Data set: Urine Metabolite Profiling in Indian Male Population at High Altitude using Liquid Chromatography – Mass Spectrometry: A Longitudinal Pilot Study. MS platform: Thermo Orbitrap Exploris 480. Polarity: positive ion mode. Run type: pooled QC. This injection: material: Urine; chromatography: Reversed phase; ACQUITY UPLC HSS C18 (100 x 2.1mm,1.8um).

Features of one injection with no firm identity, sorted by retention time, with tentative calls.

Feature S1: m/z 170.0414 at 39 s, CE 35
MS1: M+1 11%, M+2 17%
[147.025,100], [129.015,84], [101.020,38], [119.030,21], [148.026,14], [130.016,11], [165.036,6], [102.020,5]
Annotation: Likely magnesium adduct ion: MgC4H8N3O3+. Confidence 0.78.

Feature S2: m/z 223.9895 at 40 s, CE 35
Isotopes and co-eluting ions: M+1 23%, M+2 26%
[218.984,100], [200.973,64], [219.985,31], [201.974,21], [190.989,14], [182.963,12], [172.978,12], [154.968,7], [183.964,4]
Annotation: Likely inorganic or metal-containing ion. Confidence 0.80.

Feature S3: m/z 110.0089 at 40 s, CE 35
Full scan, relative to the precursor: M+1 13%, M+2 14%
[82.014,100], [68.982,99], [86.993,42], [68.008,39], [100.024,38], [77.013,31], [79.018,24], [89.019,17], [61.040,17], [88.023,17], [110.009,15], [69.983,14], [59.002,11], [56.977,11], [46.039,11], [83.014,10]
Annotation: Neutral losses: CO to 82.014.

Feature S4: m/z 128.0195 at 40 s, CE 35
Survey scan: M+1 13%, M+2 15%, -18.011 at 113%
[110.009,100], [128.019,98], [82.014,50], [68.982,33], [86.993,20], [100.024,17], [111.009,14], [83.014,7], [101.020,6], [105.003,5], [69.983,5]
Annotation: Likely magnesium adduct ion: MgC3H6NO3+. Confidence 0.56.

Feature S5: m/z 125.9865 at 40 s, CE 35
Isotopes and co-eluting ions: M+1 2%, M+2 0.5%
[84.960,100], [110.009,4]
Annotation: Likely inorganic or metal-containing ion. A better scan would help confirm this. Confidence 0.78.

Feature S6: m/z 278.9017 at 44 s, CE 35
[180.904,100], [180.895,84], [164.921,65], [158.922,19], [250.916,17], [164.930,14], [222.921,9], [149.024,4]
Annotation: Likely inorganic or metal-containing ion. Confidence 0.80. The spectrum may be mixed.

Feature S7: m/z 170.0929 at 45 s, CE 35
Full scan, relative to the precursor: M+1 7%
[124.087,100] = C6H10N3+ (loss of CH2O2), [170.093,69] = C7H12N3O2+ (precursor), [109.076,26] = C6H9N2+ (loss of CH3NO2), [96.068,13], [126.103,10] = C6H12N3+ (loss of CO2), [125.090,5], [97.076,5] = C5H9N2+ (loss of C2H3NO2)
Annotation: [M+H]+ of C7H11N3O2; best candidate, uncertain: 3-methylhistidine, Cn1cncc1CC(N)C(=O)O. Class: Carboxylic acids and derivatives. Confidence 0.58.
Candidates for C7H11N3O2 [M+H]+, with the chance of each: 3-methylhistidine, Cn1cncc1CC(N)C(=O)O 58% | 1-Methyl-L-histidine, Cn1cnc(CC(N)C(=O)O)c1 19% | none of these 23%

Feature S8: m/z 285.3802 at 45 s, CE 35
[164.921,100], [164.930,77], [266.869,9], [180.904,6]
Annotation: Likely inorganic or metal-containing ion. Confidence 0.80.

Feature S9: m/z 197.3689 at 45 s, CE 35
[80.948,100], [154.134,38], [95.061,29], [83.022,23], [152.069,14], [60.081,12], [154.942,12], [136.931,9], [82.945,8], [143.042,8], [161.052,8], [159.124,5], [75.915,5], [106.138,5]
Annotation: No confident match or formula.

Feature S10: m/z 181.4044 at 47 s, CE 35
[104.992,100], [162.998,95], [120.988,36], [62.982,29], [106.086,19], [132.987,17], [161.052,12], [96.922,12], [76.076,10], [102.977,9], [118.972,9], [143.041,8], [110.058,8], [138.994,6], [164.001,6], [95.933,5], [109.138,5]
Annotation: Unassigned.

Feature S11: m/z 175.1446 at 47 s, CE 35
[130.086,100] = C6H12NO2+ (loss of C2H7N), [84.081,78] = C5H10N+ (loss of C3H9NO2), [175.144,65] = C8H19N2O2+ (precursor), [61.040,46], [115.039,34], [130.123,18] = C7H16NO+ (loss of CH3NO), [97.029,17], [60.056,14], [132.021,14], [134.019,12], [116.071,10] = C5H10NO2+ (loss of C3H9N), [131.090,8], [85.029,8] = C4H5O2+ (loss of C4H14N2), [46.065,8] = C2H8N+, [70.065,8] = C4H8N+, [85.084,6], [88.040,6] = C3H6NO2+ (loss of C5H13N)
Annotation: C8H19N2O2+; most likely C8H18N2O2 as [M+H]+. No structure assigned. Class: Carboxylic acids and derivatives. Confidence 0.78. The spectrum may be mixed.

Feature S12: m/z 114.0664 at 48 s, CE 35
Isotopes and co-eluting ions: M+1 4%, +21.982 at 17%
[114.066,100] = C4H8N3O+ (precursor), [44.050,13] = C2H6N+ (loss of C2H2N2O), [86.071,6] = C3H8N3+ (loss of CO)
Annotation: The ion is C4H8N3O+. May be an in-source fragment. Confidence 1.00.

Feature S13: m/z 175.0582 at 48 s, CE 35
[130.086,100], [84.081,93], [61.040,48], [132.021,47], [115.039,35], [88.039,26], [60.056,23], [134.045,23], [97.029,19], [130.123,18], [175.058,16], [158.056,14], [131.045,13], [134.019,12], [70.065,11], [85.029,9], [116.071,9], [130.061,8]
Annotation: By mass alone: 70.065 C4H8N+. The spectrum may be mixed.

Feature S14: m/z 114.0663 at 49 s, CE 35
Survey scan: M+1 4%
[114.066,100] = C4H8N3O+ (precursor), [44.050,13] = C2H6N+ (loss of C2H2N2O), [86.071,6] = C3H8N3+ (loss of CO)
Annotation: The ion is C4H8N3O+. May be an in-source fragment. Confidence 1.00.

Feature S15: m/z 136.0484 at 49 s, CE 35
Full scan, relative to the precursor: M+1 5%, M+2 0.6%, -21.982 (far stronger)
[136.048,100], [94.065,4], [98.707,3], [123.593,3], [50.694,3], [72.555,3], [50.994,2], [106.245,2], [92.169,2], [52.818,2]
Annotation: The ion is C4H7N3NaO+. This ion alone may not settle the call.

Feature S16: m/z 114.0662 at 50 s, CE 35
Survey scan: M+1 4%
[114.066,100] = C4H8N3O+ (precursor), [44.050,13] = C2H6N+ (loss of C2H2N2O), [86.071,6] = C3H8N3+ (loss of CO)
Annotation: The ion is C4H8N3O+. May be an in-source fragment. Confidence 1.00.

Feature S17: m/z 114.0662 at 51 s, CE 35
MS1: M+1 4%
[114.066,100] = C4H8N3O+ (precursor), [44.050,13] = C2H6N+ (loss of C2H2N2O), [86.071,6] = C3H8N3+ (loss of CO)
Annotation: The ion is C4H8N3O+. May be an in-source fragment. Confidence 1.00.

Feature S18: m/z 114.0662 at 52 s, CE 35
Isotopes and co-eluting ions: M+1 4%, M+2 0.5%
[114.066,100] = C4H8N3O+ (precursor), [44.050,13] = C2H6N+ (loss of C2H2N2O), [86.071,6] = C3H8N3+ (loss of CO)
Annotation: The ion is C4H8N3O+. May be an in-source fragment. Confidence 1.00.

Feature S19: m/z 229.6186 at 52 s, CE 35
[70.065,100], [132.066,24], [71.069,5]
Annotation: Unknown.

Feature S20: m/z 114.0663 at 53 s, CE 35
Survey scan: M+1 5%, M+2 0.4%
[114.066,100] = C4H8N3O+ (precursor), [44.050,13] = C2H6N+ (loss of C2H2N2O), [86.071,7] = C3H8N3+ (loss of CO)
Annotation: The ion is C4H8N3O+. May be an in-source fragment. Confidence 1.00.

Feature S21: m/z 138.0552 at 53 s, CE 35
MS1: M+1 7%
[138.055,100] = C7H8NO2+ (precursor), [94.065,1] = C6H8N+ (loss of CO2), [92.050,1] = C6H6N+ (loss of CH2O2)
Annotation: The ion is C7H8NO2+. Confidence 1.00.

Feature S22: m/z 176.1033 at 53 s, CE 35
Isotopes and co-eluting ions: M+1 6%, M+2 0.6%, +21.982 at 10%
[176.103,100] = C6H14N3O3+ (precursor), [130.098,43] = C5H12N3O+ (loss of CH2O2), [134.081,10] = C5H12NO3+ (loss of CH2N2), [71.049,10] = C4H7O+, [60.056,5], [117.055,3] = C5H9O3+ (loss of CH5N3), [105.001,3], [131.101,2]
Annotation: [M+H]+ of C6H13N3O3; best candidate, uncertain: 5-Guanidino-2-hydroxypentanoic acid, N=C(N)NCCCC(O)C(=O)O. Confidence 0.60.
Candidates for C6H13N3O3 [M+H]+, with the chance of each: 5-Guanidino-2-hydroxypentanoic acid, N=C(N)NCCCC(O)C(=O)O 60% | none of these 40%

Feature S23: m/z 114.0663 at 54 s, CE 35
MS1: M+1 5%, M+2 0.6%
[114.066,100] = C4H8N3O+ (precursor), [44.050,11] = C2H6N+ (loss of C2H2N2O), [86.071,6] = C3H8N3+ (loss of CO)
Annotation: The ion is C4H8N3O+. May be an in-source fragment. Confidence 1.00.

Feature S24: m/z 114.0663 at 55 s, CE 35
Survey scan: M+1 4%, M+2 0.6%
[114.066,100] = C4H8N3O+ (precursor), [44.050,13] = C2H6N+ (loss of C2H2N2O), [86.071,7] = C3H8N3+ (loss of CO)
Annotation: The ion is C4H8N3O+. May be an in-source fragment. Confidence 1.00.

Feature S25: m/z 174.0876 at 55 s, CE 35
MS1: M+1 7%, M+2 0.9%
[114.055,100] = C5H8NO2+ (loss of CH4N2O), [70.065,16] = C4H8N+, [174.087,16] = C6H12N3O3+ (precursor), [115.058,6]
Annotation: [M+H]+ of C6H11N3O3; best candidate, uncertain: 2-oxoarginine, N=C(N)NCCCC(=O)C(=O)O. Class: Carboxylic acids and derivatives. Confidence 0.70.
Candidates for C6H11N3O3 [M+H]+, with the chance of each: 2-oxoarginine, N=C(N)NCCCC(=O)C(=O)O 70% | none of these 30%
